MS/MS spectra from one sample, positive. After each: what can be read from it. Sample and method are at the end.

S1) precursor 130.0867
Big peaks (over 50%): 57.0702 [C4H9+ loss of C2H3NO2]	74.0967 [C4H12N+ loss of C2O2]	84.0446 [C4H6NO+ loss of C2H6O]	130.0871 [C6H12NO2+ (precursor)]. Mid-size peaks (15 to 50%): 79.9833	103.0547	112.0762 [C6H10NO+ loss of H2O].
What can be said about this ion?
C6H12NO2+; most likely C6H11NO2 as [M+H]+. No structure assigned. Estimated probability 0.83. The spectrum may be mixed. It comes off at 222 s. Energy setting: 40.

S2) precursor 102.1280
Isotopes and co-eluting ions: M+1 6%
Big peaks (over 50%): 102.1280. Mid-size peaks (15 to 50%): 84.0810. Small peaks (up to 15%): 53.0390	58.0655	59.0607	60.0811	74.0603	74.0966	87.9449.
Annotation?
Tentative composition C6H16N+. It comes off at 230 s. Energy setting: 40.

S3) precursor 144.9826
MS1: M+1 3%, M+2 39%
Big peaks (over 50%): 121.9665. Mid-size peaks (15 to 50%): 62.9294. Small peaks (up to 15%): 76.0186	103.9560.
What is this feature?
Likely inorganic or metal-containing ion. Estimated probability 0.80. It comes off at 221 s. Energy setting: 40.

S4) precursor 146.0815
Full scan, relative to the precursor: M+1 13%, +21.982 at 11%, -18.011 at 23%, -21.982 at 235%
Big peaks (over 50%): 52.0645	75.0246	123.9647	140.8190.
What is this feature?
Composition C6H12NO3+; not identified further. It comes off at 228 s. Energy setting: 40.

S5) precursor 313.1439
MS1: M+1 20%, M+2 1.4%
Big peaks (over 50%): 91.0545 [C7H7+]. Mid-size peaks (15 to 50%): 149.0238 [C8H5O3+]. Small peaks (up to 15%): 56.0499	105.0451	123.0555	176.1078	193.1339	221.1297	239.1396.
What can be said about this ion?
Likely Benzyl butyl phthalate, CCCCOC(=O)c1ccccc1C(=O)OCc1ccccc1 or a close isomer (C19H20O4, [M+H]+). Likely class: Benzene and substituted derivatives. Estimated probability 0.85. It comes off at 232 s. Energy setting: 40.
Possible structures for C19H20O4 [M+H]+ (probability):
- 0.85 Benzyl butyl phthalate, CCCCOC(=O)c1ccccc1C(=O)OCc1ccccc1
- 0.15 other

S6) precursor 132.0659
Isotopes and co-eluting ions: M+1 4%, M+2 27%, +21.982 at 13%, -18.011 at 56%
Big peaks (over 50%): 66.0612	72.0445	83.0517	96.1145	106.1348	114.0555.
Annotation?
C5H10NO3+; most likely C5H9NO3 as [M+H]+. No structure assigned. Some main peaks are unassigned, so the spectrum may be mixed. It comes off at 226 s. Energy setting: 40.

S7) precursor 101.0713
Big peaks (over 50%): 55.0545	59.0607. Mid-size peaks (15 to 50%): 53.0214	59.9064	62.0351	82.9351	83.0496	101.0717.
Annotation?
Mass differences fit C2H2O to 59.0607. Small ions: 59.0607 C2H7N2+, 55.0545 C4H7+. Ranked ion formulas (unconfirmed): C4H9N2O+ (score 0.19, explains 42%). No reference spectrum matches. The spectrum may be mixed. It comes off at 226 s. Energy setting: 40.

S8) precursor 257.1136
Big peaks (over 50%): 212.0956	257.1140 [C11H17N2O5+ (precursor)]. Mid-size peaks (15 to 50%): 108.0446 [C6H6NO+]	125.0714 [C6H9N2O+]	240.0869 [C11H14NO5+ loss of NH3]. Small peaks (up to 15%): 72.0809 [C4H10N+]	82.0653 [C5H8N+]	90.0917 [C4H12NO+]	98.0606	109.0528	123.0113	126.0789	149.0241 [C8H5O3+]	240.1505.
What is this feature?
C11H17N2O5+; most likely C11H16N2O5 as [M+H]+. No structure assigned. Estimated probability 0.73. The spectrum may be mixed. It comes off at 231 s. Energy setting: 40.
Possible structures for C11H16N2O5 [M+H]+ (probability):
- 0.49 1-(beta-Ribofuranosyl)-1,4-dihydronicotinamide, NC(=O)C1=CN(C2OC(CO)C(O)C2O)C=CC1
- 0.51 other

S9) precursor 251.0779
Big peaks (over 50%): 137.0462 [C5H5N4O+]. Mid-size peaks (15 to 50%): 98.9844. Small peaks (up to 15%): 59.0496	77.0389 [C6H5+]	95.0495 [C6H7O+]	105.0450	146.0607	147.0556	149.0239 [C8H5O3+]	152.0626	153.0703	175.0166	177.0551	233.0365.
Identity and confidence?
Tentative composition C10H11N4O4+. Estimated probability 0.58. The spectrum may be mixed. It comes off at 231 s. Energy setting: 40.
Possible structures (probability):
- 0.09 Inosine, O=c1nc[nH]c2c1ncn2C1OC(CO)C(O)C1O as [M+H-H2O]+
- 0.05 3-hydroxy-5-(6-oxo-1H-purin-9-yl)oxolane-2-carbaldehyde, O=CC1OC(n2cnc3c(O)ncnc32)CC1O as [M+H]+ (in silico)
- 0.04 O=c1[nH]cnc2c1ncn2C1OC(CO)=CC1O as [M+H]+
- 0.82 other

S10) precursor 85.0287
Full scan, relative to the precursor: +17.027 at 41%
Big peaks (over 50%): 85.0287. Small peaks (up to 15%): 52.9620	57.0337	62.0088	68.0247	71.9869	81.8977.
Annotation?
Tentative composition C4H5O2+. Possibly formed in the source. It comes off at 225 s. Energy setting: 40.

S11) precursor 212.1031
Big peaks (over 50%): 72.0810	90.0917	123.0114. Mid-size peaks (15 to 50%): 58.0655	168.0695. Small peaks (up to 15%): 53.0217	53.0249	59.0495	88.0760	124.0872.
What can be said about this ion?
Small ions: 124.0872 C6H10N3+, 90.0917 C4H12NO+, 88.0760 C4H10NO+, 72.0810 C4H10N+, 59.0495 C3H7O+, 58.0655 C3H8N+. No formula scored well. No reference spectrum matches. The spectrum may be mixed. It comes off at 224 s. Energy setting: 40.

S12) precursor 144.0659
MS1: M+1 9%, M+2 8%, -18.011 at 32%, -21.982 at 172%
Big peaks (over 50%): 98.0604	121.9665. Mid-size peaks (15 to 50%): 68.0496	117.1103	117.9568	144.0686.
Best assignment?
Composition C6H10NO3+; not identified further. It comes off at 229 s. Energy setting: 40.

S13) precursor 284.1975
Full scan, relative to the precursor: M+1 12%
Big peaks (over 50%): 239.1391 [C12H19N2O3+ loss of C2H7N]. Mid-size peaks (15 to 50%): 89.0598	152.0652	193.1343 [C11H17N2O+ loss of C3H9NO2]. Small peaks (up to 15%): 54.8938	60.0812 [C3H10N+]	81.0702 [C6H9+]	148.1120 [C10H14N+]	151.0612	165.1376	284.1983 [C14H26N3O3+ (precursor)].
Which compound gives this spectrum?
Tentative composition C14H26N3O3+. Estimated probability 0.57. It comes off at 221 s. Energy setting: 40.

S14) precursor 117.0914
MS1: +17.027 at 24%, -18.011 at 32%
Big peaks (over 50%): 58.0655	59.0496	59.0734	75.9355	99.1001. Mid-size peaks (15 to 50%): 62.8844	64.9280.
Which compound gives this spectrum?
Tentative composition C6H13O2+. Some main peaks are unassigned, so the spectrum may be mixed. It comes off at 228 s. Energy setting: 40.

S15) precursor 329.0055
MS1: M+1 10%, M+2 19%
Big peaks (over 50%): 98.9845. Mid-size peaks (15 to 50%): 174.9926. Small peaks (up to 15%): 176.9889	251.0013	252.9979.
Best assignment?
Tentative composition C9H19Cl3O4P+. Likely class: Organic phosphoric acids and derivatives. What was isolated is the M+2 isotope of that ion. Estimated probability 0.86. It comes off at 222 s. Energy setting: 40.

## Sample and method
Mass spectrometer: Thermo Q Exactive HF-X Orbitrap
Sample: run type: pooled QC; method: positive ion data-dependent MS/MS; chromatography: HILIC; SeQuant ZIC- pHILIC (150 x 2.1mm,5um); material: Blood (serum)
Dataset: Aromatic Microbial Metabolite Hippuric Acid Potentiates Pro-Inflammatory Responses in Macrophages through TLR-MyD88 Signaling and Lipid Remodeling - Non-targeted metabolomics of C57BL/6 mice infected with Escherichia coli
